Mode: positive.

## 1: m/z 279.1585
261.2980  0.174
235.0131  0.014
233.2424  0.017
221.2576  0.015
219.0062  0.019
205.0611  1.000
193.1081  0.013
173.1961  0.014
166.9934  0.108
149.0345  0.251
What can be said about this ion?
Ion formula C16H23O4+; adduct and structure open. This scan alone may not settle the call. Much of the strong signal is not assigned to this ion. Eluted at 1175 s.

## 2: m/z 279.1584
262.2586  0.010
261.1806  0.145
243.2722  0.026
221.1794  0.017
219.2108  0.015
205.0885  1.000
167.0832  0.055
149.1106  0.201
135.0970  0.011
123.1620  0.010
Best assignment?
Ion formula C16H23O4+; adduct and structure open. This scan alone may not settle the call. Much of the strong signal is not assigned to this ion. Eluted at 1200 s.

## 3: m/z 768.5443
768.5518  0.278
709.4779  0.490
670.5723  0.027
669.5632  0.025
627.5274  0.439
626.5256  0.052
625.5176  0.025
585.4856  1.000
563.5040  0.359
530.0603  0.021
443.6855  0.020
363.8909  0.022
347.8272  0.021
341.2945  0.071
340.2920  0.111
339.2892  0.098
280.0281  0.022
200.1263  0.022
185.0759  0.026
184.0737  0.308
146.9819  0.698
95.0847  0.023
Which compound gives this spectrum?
Ion formula probably C43H77NO8P+. What was isolated is the M+2 isotope of that ion. (p = 0.72). Eluted at 1173 s.

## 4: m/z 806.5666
806.5674  0.219 C44H82NNaO8P+ (precursor)
747.4934  0.454 C41H73NaO8P+ loss of C3H9N
624.5056  0.012
623.5014  1.000
601.5193  0.270
491.2534  0.027
441.2381  0.010
184.0735  0.036
146.9819  0.461 C2H5NaO4P+
Best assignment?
Ion formula probably C44H82NNaO8P+. Class: Glycerophospholipids. This scan alone may not settle the call. (p = 0.73). Eluted at 1191 s.

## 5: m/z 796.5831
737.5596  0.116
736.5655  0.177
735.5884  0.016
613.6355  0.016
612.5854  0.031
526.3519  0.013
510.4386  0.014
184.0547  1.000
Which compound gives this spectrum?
Ion formula probably C45H83NO8P+. This scan alone may not settle the call. Much of the strong signal is not assigned to this ion. Eluted at 1197 s.

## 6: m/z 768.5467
709.5015  1.000
627.5529  0.119
626.5724  0.199 C38H76NO5+
625.5571  0.024
585.5247  0.202 C39H69O3+
563.5297  0.011
527.3501  0.024
526.3426  0.012
185.0465  0.048
184.0373  0.323
Best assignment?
Ion formula probably C41H80NNaO8P+. This scan alone may not settle the call. (p = 0.60). Eluted at 1193 s.

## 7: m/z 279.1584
279.1569  0.232 C16H23O4+ (precursor)
243.1395  0.030
219.1751  0.027
191.1056  0.036
149.0234  1.000 C8H5O3+
137.0962  0.065 C9H13O+
121.1009  0.031
109.1005  0.042 C8H13+
95.0847  0.032
Which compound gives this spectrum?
[M+H]+ of C16H22O4; a weak lead is Dibutyl phthalate, CCCCOC(=O)c1ccccc1C(=O)OCCCC or something close to it. Class: Benzene and substituted derivatives. (p = 0.51). Eluted at 1186 s.
Possible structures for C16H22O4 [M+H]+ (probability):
Dibutyl phthalate, CCCCOC(=O)c1ccccc1C(=O)OCCCC: 0.51
Diisobutyl phthalate, CC(C)COC(=O)c1ccccc1C(=O)OCC(C)C: 0.07
MEHP, CCCCC(CC)COC(=O)c1ccccc1C(=O)O: 0.05
not listed: 0.37

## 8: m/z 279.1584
279.1577  0.183 C16H23O4+ (precursor)
261.1788  0.028
177.1278  0.035
174.9298  0.024
149.1319  0.025
149.0233  1.000 C8H5O3+
139.1119  0.033
137.0968  0.094 C9H13O+
111.0441  0.029
109.1013  0.041 C8H13+
Annotation?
[M+H]+ of C16H22O4; a weak lead is Dibutyl phthalate, CCCCOC(=O)c1ccccc1C(=O)OCCCC or something close to it. Class: Benzene and substituted derivatives. (p = 0.51). Eluted at 1199 s.
Possible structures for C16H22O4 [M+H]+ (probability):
Dibutyl phthalate, CCCCOC(=O)c1ccccc1C(=O)OCCCC: 0.51
Diisobutyl phthalate, CC(C)COC(=O)c1ccccc1C(=O)OCC(C)C: 0.07
MEHP, CCCCC(CC)COC(=O)c1ccccc1C(=O)O: 0.05
not listed: 0.37

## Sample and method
Organism: Homo sapiens
Mass spectrometer: LTQ Orbitrap Velos
Sample metadata: material: hepatocarcinoma cell line cells; treatment: Ebola virus infection; method: lipidomics LC-MS/MS positive mode, LTQ Orbitrap Velos; time: 8 h; extract: chloroform/methanol lipid phase (MPLEx)
Dataset: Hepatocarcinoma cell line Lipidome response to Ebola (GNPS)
Keywords: omics, lipidomics, Ebola
Repository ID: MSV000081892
